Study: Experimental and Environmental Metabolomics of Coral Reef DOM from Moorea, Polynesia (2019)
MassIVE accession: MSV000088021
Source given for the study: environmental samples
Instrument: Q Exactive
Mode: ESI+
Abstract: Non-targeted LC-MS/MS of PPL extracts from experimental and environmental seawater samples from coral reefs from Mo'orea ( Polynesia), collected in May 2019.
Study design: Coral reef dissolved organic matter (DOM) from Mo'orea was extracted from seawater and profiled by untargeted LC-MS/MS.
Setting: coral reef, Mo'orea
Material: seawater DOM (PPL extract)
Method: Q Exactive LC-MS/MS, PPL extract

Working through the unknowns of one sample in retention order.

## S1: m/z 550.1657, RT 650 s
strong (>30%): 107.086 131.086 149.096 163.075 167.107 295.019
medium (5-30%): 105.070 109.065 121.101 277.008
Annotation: Low-mass fragments fit 167.107 C10H15O2+, 149.096 C10H13O+, 131.086 C10H11+, 121.101 C9H13+, 109.065 C7H9O+, 107.086 C8H11+, 105.070 C8H9+. Ranked ion formulas (unconfirmed): C20H34NNaO13P+ (100% of fragment height).

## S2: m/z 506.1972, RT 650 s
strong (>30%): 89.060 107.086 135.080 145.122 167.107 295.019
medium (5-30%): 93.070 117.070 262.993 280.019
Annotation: Low-mass fragments fit 145.122 C8H17O2+, 135.080 C9H11O+, 117.070 C9H9+, 107.086 C8H11+, 93.070 C7H9+, 89.060 C4H9O2+. Possible markers: 89.060 (polyethylene glycol unit).

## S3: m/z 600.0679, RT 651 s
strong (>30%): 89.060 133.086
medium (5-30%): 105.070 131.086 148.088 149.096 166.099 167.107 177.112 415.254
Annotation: Ranked ion formulas (unconfirmed): C19H22NO21+ (87% of fragment height). Assuming C19H22NO21+: main product ions: 167.107 C10H15O2+, 149.096 C10H13O+, 133.086 C6H13O3+, 131.086 C10H11+, 105.070 C8H9+, 89.060 C4H9O2+.
